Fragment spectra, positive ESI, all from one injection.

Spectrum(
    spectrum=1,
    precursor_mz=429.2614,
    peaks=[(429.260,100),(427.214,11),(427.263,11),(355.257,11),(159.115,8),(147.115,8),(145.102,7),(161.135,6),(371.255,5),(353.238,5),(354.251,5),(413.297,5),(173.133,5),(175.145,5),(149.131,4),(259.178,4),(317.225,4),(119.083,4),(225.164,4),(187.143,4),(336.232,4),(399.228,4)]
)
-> Best ion formula, uncertain: C24H38NaO5+. Observed at 379 s.

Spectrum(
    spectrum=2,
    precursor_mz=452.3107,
    peaks=[(452.311,100),(110.071,66,"C5H8N3+"),(406.303,39,"C23H40N3O3+ (CH2O2 lost)"),(156.077,32,"C6H10N3O2+"),(408.318,10),(111.074,8),(407.305,8),(95.061,6,"C5H7N2+"),(229.161,6),(159.115,6),(227.179,5,"C17H23+"),(450.308,5),(113.080,5),(171.115,5),(261.112,4),(185.135,4),(112.086,4,"C5H10N3+"),(129.101,4),(222.157,4),(255.212,4),(103.054,4,"C8H7+"),(141.071,4)]
)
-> C24H42N3O5+; most likely C24H41N3O5 as [M+H]+. No structure assigned. Likely class: Carboxylic acids and derivatives. Confidence 0.89. Observed at 337 s.
Ranked candidates for C24H41N3O5 [M+H]+: O=C(O)CCCCCCCCCCCCCCCCC(=O)NC(Cc1cnc[nH]1)C(=O)O (in silico) 0.12; O=C(CCCCCCCC1OC1CCCCCCCCO)NC(Cc1cnc[nH]1)C(=O)O (in silico) 0.04; not listed 0.84

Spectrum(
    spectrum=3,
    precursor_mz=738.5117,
    peaks=[(399.260,100,"C19H35N4O5+"),(268.165,42,"C13H22N3O3+"),(227.175,33,"C12H23N2O2+"),(199.181,22,"C11H23N2O+"),(400.263,22),(512.342,18),(155.081,17,"C7H11N2O2+"),(245.185,14,"C12H25N2O3+"),(270.180,14,"C13H24N3O3+"),(381.249,13),(353.250,11,"C13H33N6O5+"),(269.170,10),(171.113,10,"C8H15N2O2+"),(213.160,9,"C11H21N2O2+"),(513.345,9),(494.334,9,"C25H44N5O5+"),(120.081,9,"C8H10N+"),(136.074,9),(738.509,9,"C37H68N7O8+ precursor"),(240.168,8,"C7H22N5O4+"),(383.266,8),(607.416,8)]
)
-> C37H68N7O8+; most likely C37H67N7O8 as [M+H]+. No structure assigned. Confidence 0.83. Observed at 346 s.

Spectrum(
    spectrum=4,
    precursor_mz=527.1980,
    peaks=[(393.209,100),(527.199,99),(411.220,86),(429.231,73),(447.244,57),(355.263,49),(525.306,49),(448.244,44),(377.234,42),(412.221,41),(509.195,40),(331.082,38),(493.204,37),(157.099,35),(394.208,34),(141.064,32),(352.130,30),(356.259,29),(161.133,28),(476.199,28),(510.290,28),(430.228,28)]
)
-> Losses from the precursor: SO3 to 447.244. Fragments with one fitting formula: 161.133 C12H17+. No confident formula. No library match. Observed at 360 s.

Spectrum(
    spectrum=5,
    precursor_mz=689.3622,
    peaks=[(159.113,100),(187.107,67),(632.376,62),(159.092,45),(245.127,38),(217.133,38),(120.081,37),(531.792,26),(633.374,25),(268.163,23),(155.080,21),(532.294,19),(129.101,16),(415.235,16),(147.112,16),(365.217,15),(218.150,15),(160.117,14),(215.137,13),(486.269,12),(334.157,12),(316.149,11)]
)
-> Fragments with one fitting formula: 147.112 C6H15N2O2+, 120.081 C8H10N+. Often a marker: 120.081 (phenylalanine immonium); isomers are possible. No confident formula. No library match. Observed at 327 s.

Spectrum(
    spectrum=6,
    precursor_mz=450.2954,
    peaks=[(450.293,100,"C24H40N3O5+ precursor"),(404.288,57,"C23H38N3O3+ (CH2O2 lost)"),(156.077,37,"C6H10N3O2+"),(448.273,24),(120.082,22,"C8H10N+"),(110.072,20,"C5H8N3+"),(386.285,18),(405.288,15),(291.075,15),(213.120,13),(387.213,13),(202.161,12),(345.207,12,"C21H29O4+"),(251.153,12,"C14H21NO3+•"),(140.071,12,"C7H10NO2+"),(433.285,12),(300.151,12),(119.046,11),(189.163,11,"C14H21+"),(415.199,11),(112.086,11,"C5H10N3+"),(281.115,11,"C13H17N2O5+")]
)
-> Best ion formula, uncertain: C24H40N3O5+. Confidence 0.52. Observed at 326 s.

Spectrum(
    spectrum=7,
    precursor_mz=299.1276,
    peaks=[(107.048,100,"C7H7O+ (piece *Cc1cccc(O)c1)"),(133.065,62,"C9H9O+"),(145.065,42,"C10H9O+"),(159.079,26),(248.082,21,"C17H12O2+•"),(121.066,17,"C8H9O+"),(245.099,16),(142.084,15),(263.106,14,"C18H15O2+ (2 H2O lost)"),(108.053,13),(178.034,12),(199.077,12,"C13H11O2+"),(117.070,11,"C9H9+"),(159.117,11,"C12H15+"),(161.059,11,"C10H9O2+"),(194.101,10),(105.069,10,"C8H9+"),(188.093,10),(286.045,10),(134.071,10),(169.076,9),(180.011,9)]
)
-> Likely Enterolactone, O=C1OCC(Cc2cccc(O)c2)C1Cc1cccc(O)c1 (C18H18O4, [M+H]+). Likely class: Furanoid lignans. Confidence 0.81. Observed at 350 s.
Ranked candidates for C18H18O4 [M+H]+: Enterolactone, O=C1OCC(Cc2cccc(O)c2)C1Cc1cccc(O)c1 0.81; 4,5-bis[(3-hydroxyphenyl)methyl]oxolan-3-one, O=C1COC(Cc2cccc(O)c2)C1Cc1cccc(O)c1 0.04; not listed 0.15

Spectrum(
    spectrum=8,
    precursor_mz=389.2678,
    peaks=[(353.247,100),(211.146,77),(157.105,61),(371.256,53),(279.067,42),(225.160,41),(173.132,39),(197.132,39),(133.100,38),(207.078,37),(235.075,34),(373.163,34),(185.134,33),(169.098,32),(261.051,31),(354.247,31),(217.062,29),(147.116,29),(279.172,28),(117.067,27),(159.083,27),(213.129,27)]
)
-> Losses from the precursor: H2O to 371.256, 2 H2O to 353.247. Fragments with one fitting formula: 173.132 C13H17+, 147.116 C11H15+. No confident formula. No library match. Observed at 323 s.

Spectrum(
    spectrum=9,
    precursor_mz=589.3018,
    peaks=[(464.218,100,"C26H30N3O5+"),(466.230,82,"C26H32N3O5+"),(465.224,78,"C28H33O6+"),(348.203,32,"C19H28N2O4+•"),(589.299,29),(346.187,26,"C19H26N2O4+•"),(421.238,26),(333.178,20),(467.236,19),(406.212,19,"C24H28N3O3+"),(299.139,18,"C17H19N2O3+"),(302.156,15,"C12H22N4O5+•"),(392.196,15,"C23H26N3O3+"),(462.204,14),(405.201,12,"C21H29N2O6+"),(587.280,11),(301.157,10),(229.114,9,"C5H17N4O6+"),(587.294,9),(285.153,9),(159.118,9,"C12H15+"),(390.183,9,"C23H24N3O3+")]
)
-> C33H41N4O6+; most likely C33H40N4O6 as [M+H]+. No structure assigned. Likely class: Tetrapyrroles and derivatives. Confidence 0.84. Observed at 352 s.
Ranked candidates for C33H40N4O6 [M+H]+: CC=C1C(=CC2=NC(=Cc3[nH]c(CC4NC(=O)C(CC)=C4C)c(C)c3CCC(=O)O)C(CCC(=O)O)=C2C)NC(=O)C1C (in silico) 0.13; not listed 0.87

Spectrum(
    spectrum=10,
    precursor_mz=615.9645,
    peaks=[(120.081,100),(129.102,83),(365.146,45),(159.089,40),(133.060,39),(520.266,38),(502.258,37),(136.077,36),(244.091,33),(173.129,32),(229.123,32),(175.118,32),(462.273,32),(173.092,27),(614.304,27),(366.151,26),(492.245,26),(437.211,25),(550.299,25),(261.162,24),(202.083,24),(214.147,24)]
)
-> Fragments with one fitting formula: 136.077 C8H10NO+, 120.081 C8H10N+. Often a marker: 136.077 (tyrosine immonium), 120.081 (phenylalanine immonium); isomers are possible. No confident formula. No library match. Observed at 316 s.

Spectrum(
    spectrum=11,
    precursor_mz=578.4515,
    peaks=[(578.453,100,"C33H60N3O5+ precursor"),(159.090,23,"C10H11N2+"),(560.442,13,"C33H58N3O4+ (H2O lost)"),(542.433,12,"C33H56N3O3+ (2 H2O lost)"),(130.066,11),(129.102,10,"C6H13N2O+"),(561.447,10,"C33H59N3O4+•"),(136.075,9,"C8H10NO+"),(175.115,8),(225.099,7,"C11H15NO4+•"),(169.130,6),(288.203,6),(132.079,6),(100.075,6,"C5H10NO+"),(394.208,6),(543.438,6,"C33H57N3O3+•"),(524.417,6),(246.140,6,"C19H18+•"),(197.128,6,"C10H17N2O2+"),(487.281,6),(548.290,6),(356.173,6)]
)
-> C33H60N3O5+; most likely C33H59N3O5 as [M+H]+. No structure assigned. Likely class: Steroids and steroid derivatives. This scan alone may not settle the call. Confidence 0.90. Observed at 339 s.
Ranked candidates for C33H59N3O5 [M+H]+: CC(=O)NCCCCNCCCNC(=O)CCC(C)C1CCC2C3C(O)C(O)C4CC(O)CCC4(C)C3CCC12C 0.16; N-acetyl-spermidine-CA, CC(=O)NCCCCNCCCNC(=O)CCC(C)C1CCC2C3C(O)CC4CC(O)CCC4(C)C3CC(O)C12C 0.15; CC(=O)NCCCNCCCCNC(=O)CCC(C)C1CCC2C3C(O)CC4CC(O)CCC4(C)C3CC(O)C12C (in silico) 0.10; not listed 0.59

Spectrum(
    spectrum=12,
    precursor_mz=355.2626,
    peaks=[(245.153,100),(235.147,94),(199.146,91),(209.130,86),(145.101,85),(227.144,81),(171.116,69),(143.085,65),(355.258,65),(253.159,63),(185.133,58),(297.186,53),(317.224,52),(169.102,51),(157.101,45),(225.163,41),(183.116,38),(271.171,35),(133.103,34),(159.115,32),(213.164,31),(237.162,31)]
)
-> Fragments with one fitting formula: 171.116 C13H15+, 169.102 C13H13+, 157.101 C12H13+, 145.101 C11H13+, 143.085 C11H11+. No confident formula. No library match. Observed at 378 s.

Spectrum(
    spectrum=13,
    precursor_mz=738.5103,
    peaks=[(399.260,100,"C19H35N4O5+"),(268.165,48,"C13H22N3O3+"),(155.081,28,"C7H11N2O2+"),(400.263,26),(227.175,25,"C12H23N2O2+"),(512.342,15),(199.181,14,"C11H23N2O+"),(270.180,13,"C13H24N3O3+"),(240.170,12,"C12H22N3O2+"),(245.184,12),(381.250,11),(171.111,11),(120.081,9,"C8H10N+"),(513.348,8),(383.266,8),(353.253,8),(269.167,8),(494.330,7),(607.413,7,"C31H55N6O6+"),(738.512,7,"C37H68N7O8+ precursor"),(136.074,6),(275.175,5,"C16H23N2O2+")]
)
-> C37H68N7O8+; most likely C37H67N7O8 as [M+H]+. No structure assigned. Confidence 0.84. Observed at 348 s.

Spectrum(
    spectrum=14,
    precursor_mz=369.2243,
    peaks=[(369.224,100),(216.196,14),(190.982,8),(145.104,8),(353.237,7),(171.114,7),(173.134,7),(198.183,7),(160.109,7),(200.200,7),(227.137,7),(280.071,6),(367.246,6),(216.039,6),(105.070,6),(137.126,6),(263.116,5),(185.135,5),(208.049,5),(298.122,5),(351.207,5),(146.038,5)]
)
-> Composition C18H34NaO6+; not identified further. This ion alone may not settle the call. Observed at 353 s.

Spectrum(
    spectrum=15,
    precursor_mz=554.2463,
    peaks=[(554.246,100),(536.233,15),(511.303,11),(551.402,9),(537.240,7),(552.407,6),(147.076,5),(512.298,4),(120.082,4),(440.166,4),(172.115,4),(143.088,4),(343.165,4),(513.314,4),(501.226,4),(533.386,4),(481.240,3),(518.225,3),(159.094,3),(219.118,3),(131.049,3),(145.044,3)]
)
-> Losses from the precursor: 2 H2O to 518.225. Fragments with one fitting formula: 120.082 C8H10N+. Often a marker: 120.082 (phenylalanine immonium); isomers are possible. No confident formula. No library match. Observed at 345 s.

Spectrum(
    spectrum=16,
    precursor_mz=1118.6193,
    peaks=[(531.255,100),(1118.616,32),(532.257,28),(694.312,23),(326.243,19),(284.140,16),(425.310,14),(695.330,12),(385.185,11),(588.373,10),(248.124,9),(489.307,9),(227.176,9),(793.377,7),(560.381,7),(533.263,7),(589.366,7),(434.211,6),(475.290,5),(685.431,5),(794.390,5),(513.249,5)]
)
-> Best ion formula, uncertain: C56H84N11O13+. Observed at 320 s.

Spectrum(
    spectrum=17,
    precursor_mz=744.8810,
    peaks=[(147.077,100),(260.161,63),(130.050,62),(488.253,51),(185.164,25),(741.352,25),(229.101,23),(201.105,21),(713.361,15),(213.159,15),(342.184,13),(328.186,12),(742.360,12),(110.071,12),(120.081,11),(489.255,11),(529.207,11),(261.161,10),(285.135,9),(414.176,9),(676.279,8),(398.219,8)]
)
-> Fragments with one fitting formula: 130.050 C5H8NO3+, 120.081 C8H10N+. No confident formula. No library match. Observed at 361 s.

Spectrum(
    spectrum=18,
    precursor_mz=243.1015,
    peaks=[(133.065,100,"C9H9O+"),(123.044,69,"C7H7O2+"),(105.070,58,"C8H9+"),(107.049,50,"C7H7O+"),(103.054,40,"C8H7+"),(134.068,23),(108.051,16),(95.051,15),(149.058,15),(106.076,12),(131.047,11),(115.054,11,"C9H7+"),(137.057,11),(171.048,7),(156.123,6),(124.044,6),(117.066,6),(214.101,6),(132.108,6),(127.998,6),(175.056,6),(135.116,5)]
)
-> Tentatively Equol, Oc1ccc(C2COc3cc(O)ccc3C2)cc1 (C15H14O3, [M+H]+). This scan alone may not settle the call. Confidence 0.53. Observed at 338 s.
Ranked candidates for C15H14O3 [M+H]+: Equol, Oc1ccc(C2COc3cc(O)ccc3C2)cc1 0.53; 3-(3-hydroxyphenyl)-3,4-dihydro-2H-1-benzopyran-7-ol, Oc1cccc(C2COc3cc(O)ccc3C2)c1 0.08; not listed 0.39

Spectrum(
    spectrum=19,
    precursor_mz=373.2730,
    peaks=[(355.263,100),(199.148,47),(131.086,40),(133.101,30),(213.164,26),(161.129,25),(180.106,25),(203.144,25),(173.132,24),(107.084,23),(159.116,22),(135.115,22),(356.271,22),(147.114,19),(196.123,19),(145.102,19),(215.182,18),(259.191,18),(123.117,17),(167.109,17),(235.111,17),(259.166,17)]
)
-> Composition C24H37O3+; not identified further. Observed at 334 s.

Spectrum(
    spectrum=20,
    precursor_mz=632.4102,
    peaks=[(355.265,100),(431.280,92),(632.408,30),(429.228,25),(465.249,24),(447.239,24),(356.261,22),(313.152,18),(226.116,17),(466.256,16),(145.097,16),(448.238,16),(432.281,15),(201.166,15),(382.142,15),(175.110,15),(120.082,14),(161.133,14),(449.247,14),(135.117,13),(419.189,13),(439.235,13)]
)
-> Fragments with one fitting formula: 161.133 C12H17+, 135.117 C10H15+, 120.082 C8H10N+. No confident formula. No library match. Observed at 374 s.

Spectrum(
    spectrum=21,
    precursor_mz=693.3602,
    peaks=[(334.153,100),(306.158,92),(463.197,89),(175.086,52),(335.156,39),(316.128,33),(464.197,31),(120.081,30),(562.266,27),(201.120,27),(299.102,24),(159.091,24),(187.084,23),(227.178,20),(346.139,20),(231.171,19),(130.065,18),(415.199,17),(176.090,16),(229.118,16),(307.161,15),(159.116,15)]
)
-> Fragments with one fitting formula: 159.091 C10H11N2+, 130.065 C9H8N+, 120.081 C8H10N+. Often a marker: 159.091 (tryptophan immonium), 130.065 (indole methylene), 120.081 (phenylalanine immonium); isomers are possible. No confident formula. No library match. Observed at 316 s.

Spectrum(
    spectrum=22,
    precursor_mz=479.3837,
    peaks=[(479.383,100,"C28H51N2O4+ precursor"),(425.352,57,"C28H45N2O+ (3 H2O lost)"),(443.361,37,"C28H47N2O2+ (2 H2O lost)"),(461.372,31,"C28H49N2O3+ (H2O lost)"),(408.325,29,"C28H42NO+ (H9NO3 lost)"),(426.352,23),(444.369,23,"C28H48N2O2+•"),(462.379,11,"C28H50N2O3+•"),(295.250,10),(409.326,9),(319.245,8),(337.252,8),(128.108,6,"C7H14NO+"),(189.127,6,"C13H17O+"),(199.147,6,"C15H19+"),(293.225,6),(154.123,5,"C9H16NO+"),(211.144,5,"C11H19N2O2+"),(209.131,5,"C16H17+"),(152.052,5),(163.109,5),(215.112,5)]
)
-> [M+H]+ of C28H50N2O4; probably Putrescine-CA, CC(CCC(=O)NCCCCN)C1CCC2C3C(O)CC4CC(O)CCC4(C)C3CC(O)C12C or a near isomer. Likely class: Steroids and steroid derivatives. Confidence 0.87. Observed at 335 s.
Ranked candidates for C28H50N2O4 [M+H]+: Putrescine-CA, CC(CCC(=O)NCCCCN)C1CCC2C3C(O)CC4CC(O)CCC4(C)C3CC(O)C12C 0.47; CC(CCC(=O)NCCCCN)C1CCC2C3C(O)C(O)C4CC(O)CCC4(C)C3CCC12C (in silico) 0.03; not listed 0.50

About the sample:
Organism or sample type: Mus musculus
Acquired on: maXis
Preparation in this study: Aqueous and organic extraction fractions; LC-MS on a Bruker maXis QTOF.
Sample metadata: extract: aqueous
Data set: Mouse dataset
